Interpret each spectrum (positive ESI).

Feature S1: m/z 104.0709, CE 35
104.0709:100 (C4H10NO2+ precursor)
58.0659:91 (C3H8N+)
86.0605:63 (C4H8NO+)
60.0815:10 (C3H10N+)
87.0560:8
86.0970:8
57.0341:7 (C3H5O+)
76.0766:7 (C3H10NO+)
Assignment: Tentatively 3-aminoisobutanoic acid, CC(CN)C(=O)O or a related isomer (C4H9NO2, [M+H]+). (p = 0.57). Retention time: 6.9 min.
Structure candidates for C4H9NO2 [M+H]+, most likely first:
- 3-aminoisobutanoic acid, CC(CN)C(=O)O: 35%
- none of these: 65%

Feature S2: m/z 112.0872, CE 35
95.0608:100 (C5H7N2+)
112.0873:3 (C5H10N3+ precursor)
Assignment: Best ion formula, uncertain: C5H10N3+. Another ion of the same compound would help confirm this. (p = 0.60). Retention time: 6.1 min.

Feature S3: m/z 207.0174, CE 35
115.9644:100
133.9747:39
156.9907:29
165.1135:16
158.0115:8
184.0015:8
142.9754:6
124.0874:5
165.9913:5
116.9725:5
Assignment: Reads as inorganic or metal-containing ion. (p = 0.80). Retention time: 7.0 min.

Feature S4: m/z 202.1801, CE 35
202.1802:100 (C11H24NO2+ precursor)
102.0918:35 (C5H12NO+)
62.0606:9 (C2H8NO+)
85.0653:3 (C5H9O+)
145.9476:3
123.1167:2 (C9H15+)
61.0773:2
149.0602:2
58.9831:2
51.0657:2
Assignment: Tentatively 4-Hydroxy-1-(2-hydroxyethyl)-2,2,6,6-tetramethylpiperidine, CC1(C)CC(O)CC(C)(C)N1CCO or a related isomer (C11H23NO2, [M+H]+). Class: Piperidines. (p = 0.52). Retention time: 6.3 min.
Structure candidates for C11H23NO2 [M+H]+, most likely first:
- 4-Hydroxy-1-(2-hydroxyethyl)-2,2,6,6-tetramethylpiperidine, CC1(C)CC(O)CC(C)(C)N1CCO: 38%
- 1-(2-hydroxyethyl)-2,2,5,6-tetramethylpiperidin-4-ol, CC1C(O)CC(C)(C)N(CCO)C1C: 4%
- 1-(2-hydroxyethyl)-2,2,5,5-tetramethylpiperidin-4-ol, CC1(C)CN(CCO)C(C)(C)CC1O: 4%
- none of these: 54%

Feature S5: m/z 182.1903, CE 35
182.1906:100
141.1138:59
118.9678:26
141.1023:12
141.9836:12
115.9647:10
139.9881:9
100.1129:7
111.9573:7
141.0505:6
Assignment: Best ion formula, uncertain: C12H24N+. Some main peaks are unassigned, so the spectrum may be mixed. The spectrum may be mixed. Retention time: 6.4 min.

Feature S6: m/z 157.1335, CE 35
157.1336:100 (C8H17N2O+ precursor)
59.0611:30 (C2H7N2+)
116.0708:5
95.0862:4 (C7H11+)
99.0810:4 (C6H11O+)
112.0771:2 (C6H10NO+)
111.0915:2 (C6H11N2+)
116.1075:2 (C6H14NO+)
58.0660:2 (C3H8N+)
Assignment: Ion C8H17N2O+, likely [M+H]+ of C8H16N2O; structure open. (p = 0.80). Retention time: 7.0 min.

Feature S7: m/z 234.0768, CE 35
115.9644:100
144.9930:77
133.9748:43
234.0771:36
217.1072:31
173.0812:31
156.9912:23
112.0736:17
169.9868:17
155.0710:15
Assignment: Ion formula C7H17NNaO4S+; adduct and structure open. Another ion of the same compound would help confirm this. Some main peaks are unassigned, so the spectrum may be mixed. Retention time: 6.8 min.

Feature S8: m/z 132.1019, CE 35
86.0969:100 (C5H12N+)
91.0548:39
132.1023:38 (C6H14NO2+ precursor)
74.0607:30 (C3H8NO+)
72.0814:28 (C4H10N+)
87.0446:19 (C4H7O2+)
Assignment: Ion C6H14NO2+, likely [M+H]+ of C6H13NO2; structure open. Class: Carboxylic acids and derivatives. (p = 0.73). Retention time: 6.7 min.
Structure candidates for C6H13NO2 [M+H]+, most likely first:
- Leucine, CC(C)CC(N)C(=O)O: 26%
- none of these: 74%

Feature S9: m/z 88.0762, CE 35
88.0762:100 (C4H10NO+ precursor)
70.0658:17 (C4H8N+)
71.0737:1
58.0659:1
71.0610:1
Assignment: Best ion formula, uncertain: C4H10NO+. (p = 0.89). Retention time: 6.8 min.
Structure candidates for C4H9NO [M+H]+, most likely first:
- 2-(1-Aziridinyl)ethanol, OCCN1CC1: 25%
- 3-aminobut-3-en-2-ol, C=C(N)C(C)O: 9%
- 3-amino-2-methylprop-2-en-1-ol, CC(=CN)CO: 7%
- none of these: 59%

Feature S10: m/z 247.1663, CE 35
124.0871:100 (C6H10N3+)
148.0872:4
165.1142:4
189.1139:2
Assignment: Best ion formula, uncertain: C12H19N6+. (p = 0.74). Retention time: 6.0 min.

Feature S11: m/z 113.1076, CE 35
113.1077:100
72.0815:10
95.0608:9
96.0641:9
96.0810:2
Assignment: Ion formula C6H13N2+; adduct and structure open. Retention time: 6.9 min.

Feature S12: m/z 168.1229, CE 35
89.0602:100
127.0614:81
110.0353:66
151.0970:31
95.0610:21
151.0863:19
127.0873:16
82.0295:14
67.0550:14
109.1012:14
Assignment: Ion C6H18NO4+, likely [M+NH4]+ of C6H14O4; structure open. Retention time: 6.3 min.

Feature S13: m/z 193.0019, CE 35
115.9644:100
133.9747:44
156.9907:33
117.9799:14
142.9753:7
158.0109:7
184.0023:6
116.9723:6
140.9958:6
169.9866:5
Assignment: Reads as inorganic or metal-containing ion. (p = 0.80). Retention time: 6.0 min.

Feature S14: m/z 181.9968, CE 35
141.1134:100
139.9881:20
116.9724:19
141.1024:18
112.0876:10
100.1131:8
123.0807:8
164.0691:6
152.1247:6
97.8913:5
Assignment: Reads as nickel adduct ion (NiC4H9N2ONa+). (p = 0.70) The spectrum may be mixed. Retention time: 6.0 min.

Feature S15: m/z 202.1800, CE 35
202.1801:100 (C11H24NO2+ precursor)
102.0917:40 (C5H12NO+)
62.0607:10 (C2H8NO+)
119.9575:3
71.9538:2
75.0496:2
Assignment: [M+H]+ of C11H23NO2; best candidate, uncertain: 4-Hydroxy-1-(2-hydroxyethyl)-2,2,6,6-tetramethylpiperidine, CC1(C)CC(O)CC(C)(C)N1CCO. (p = 0.65). Retention time: 7.0 min.
Structure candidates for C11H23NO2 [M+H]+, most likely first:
- 4-Hydroxy-1-(2-hydroxyethyl)-2,2,6,6-tetramethylpiperidine, CC1(C)CC(O)CC(C)(C)N1CCO: 65%
- none of these: 35%

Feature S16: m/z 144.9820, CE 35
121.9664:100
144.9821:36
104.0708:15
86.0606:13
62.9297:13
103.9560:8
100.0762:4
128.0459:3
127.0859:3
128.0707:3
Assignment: Reads as inorganic or metal-containing ion. (p = 0.80). Retention time: 6.5 min.

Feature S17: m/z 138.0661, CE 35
138.0667:100 (C6H8N3O+ precursor)
121.0402:49 (C6H5N2O+)
110.0718:41 (C5H8N3+)
97.0400:30 (C4H5N2O+)
100.0482:28
Assignment: Best ion formula, uncertain: C6H8N3O+. (p = 0.89). Retention time: 6.5 min.

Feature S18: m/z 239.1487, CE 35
89.0602:100 (C4H9O2+)
193.1336:36
133.0859:26 (C6H13O3+)
198.1863:18
94.9917:14
Assignment: [M+H]+ of C10H22O6; best candidate, uncertain: pentaethylene glycol, OCCOCCOCCOCCOCCO. (p = 0.59). Retention time: 6.1 min.
Structure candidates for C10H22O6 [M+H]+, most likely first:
- pentaethylene glycol, OCCOCCOCCOCCOCCO: 59%
- none of these: 41%

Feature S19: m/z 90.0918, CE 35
72.0814:100 (C4H10N+)
90.0918:88 (C4H12NO+ precursor)
70.0658:5
Assignment: Tentatively Dimethylethanolamine, CN(C)CCO or a related isomer (C4H11NO, [M+H]+). Class: Organonitrogen compounds. (p = 0.52). Retention time: 6.3 min.
Structure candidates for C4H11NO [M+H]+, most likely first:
- Dimethylethanolamine, CN(C)CCO: 45%
- none of these: 55%

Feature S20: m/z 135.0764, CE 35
117.0662:100 (C4H9N2O2+)
87.0559:56 (C3H7N2O+)
135.0764:41 (C4H11N2O3+ precursor)
95.0607:41
99.0560:19 (C4H7N2O+)
73.0654:10
73.0289:6 (C3H5O2+)
61.0230:5
Assignment: Ion C4H11N2O3+, likely [M+H]+ of C4H10N2O3; structure open. (p = 0.71). Retention time: 6.8 min.

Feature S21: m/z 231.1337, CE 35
213.1234:100 (C10H17N2O3+)
231.1355:35 (C10H19N2O4+ precursor)
195.1132:27 (C10H15N2O2+)
85.0768:7 (C4H9N2+)
207.9985:7
155.9424:7
94.1136:7
144.9750:6
Assignment: Best ion formula, uncertain: C10H19N2O4+. (p = 0.57). Retention time: 6.8 min.

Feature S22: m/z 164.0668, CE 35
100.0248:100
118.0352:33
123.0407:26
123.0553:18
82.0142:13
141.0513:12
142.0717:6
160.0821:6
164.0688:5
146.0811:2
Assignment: Reads as magnesium adduct ion (MgC6H10N3O+). (p = 0.56). Retention time: 6.3 min.

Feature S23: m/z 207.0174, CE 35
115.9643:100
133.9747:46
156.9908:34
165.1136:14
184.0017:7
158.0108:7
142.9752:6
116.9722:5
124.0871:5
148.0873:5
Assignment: Reads as inorganic or metal-containing ion. (p = 0.80). Retention time: 6.3 min.

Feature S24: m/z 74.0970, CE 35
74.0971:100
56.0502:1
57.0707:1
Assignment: Best ion formula, uncertain: C4H12N+. Retention time: 6.4 min.

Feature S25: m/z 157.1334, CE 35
157.1335:100 (C8H17N2O+ precursor)
59.0611:35 (C2H7N2+)
95.0862:6 (C7H11+)
111.0921:5 (C6H11N2+)
99.0810:4 (C6H11O+)
116.0709:4
115.9644:4
140.1430:3
58.0658:3 (C3H8N+)
51.9864:2
Assignment: Ion C8H17N2O+, likely [M+H]+ of C8H16N2O; structure open. (p = 0.81). Retention time: 6.2 min.

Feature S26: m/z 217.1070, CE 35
155.0703:100 (C8H11O3+)
173.0813:83 (C8H13O4+)
217.1068:72 (C10H17O5+ precursor)
111.0444:52 (C6H7O2+)
129.0550:26 (C6H9O3+)
101.0605:17 (C5H9O2+)
83.0501:10 (C5H7O+)
112.9685:9
89.0605:8 (C4H9O2+)
166.8747:8
Assignment: [M+H]+ of C10H16O5; best candidate, uncertain: Lactone G (AA-DEG), O=C1CCCCC(=O)OCCOCCO1. (p = 0.61). Retention time: 6.7 min.
Structure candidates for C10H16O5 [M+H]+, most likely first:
- Lactone G (AA-DEG), O=C1CCCCC(=O)OCCOCCO1: 61%
- none of these: 39%

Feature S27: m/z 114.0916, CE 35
114.0916:100 (C6H12NO+ precursor)
72.0814:5 (C4H10N+)
96.0814:3 (C6H10N+)
79.0547:2 (C6H7+)
69.0704:2 (C5H9+)
97.0655:2 (C6H9O+)
96.0640:1
74.0971:1
73.0850:1
111.0011:1
Assignment: [M+H]+ of C6H11NO; best candidate, uncertain: Caprolactam, OC1=NCCCCC1. (p = 0.68). Retention time: 6.5 min.
Structure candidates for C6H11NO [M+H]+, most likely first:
- Caprolactam, OC1=NCCCCC1: 68%
- none of these: 32%

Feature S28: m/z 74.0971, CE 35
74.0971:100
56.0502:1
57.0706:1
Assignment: Best ion formula, uncertain: C4H12N+. Retention time: 6.8 min.

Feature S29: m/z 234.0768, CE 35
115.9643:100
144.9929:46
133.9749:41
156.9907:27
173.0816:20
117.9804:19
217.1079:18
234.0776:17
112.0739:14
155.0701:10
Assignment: Ion formula C7H17NNaO4S+; adduct and structure open. Another ion of the same compound would help confirm this. Some main peaks are unassigned, so the spectrum may be mixed. Retention time: 6.1 min.

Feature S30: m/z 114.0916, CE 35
114.0916:100 (C6H12NO+ precursor)
72.0814:6 (C4H10N+)
96.0812:4 (C6H10N+)
79.0549:3 (C6H7+)
97.0655:2 (C6H9O+)
69.0706:2 (C5H9+)
74.0970:1
97.0766:1
73.0654:1 (C4H9O+)
73.0848:1
Assignment: [M+H]+ of C6H11NO; best candidate, uncertain: Caprolactam, OC1=NCCCCC1. (p = 0.67). Retention time: 6.9 min.
Structure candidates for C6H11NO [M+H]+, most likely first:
- Caprolactam, OC1=NCCCCC1: 67%
- none of these: 33%

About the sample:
Run details: a blank or control run
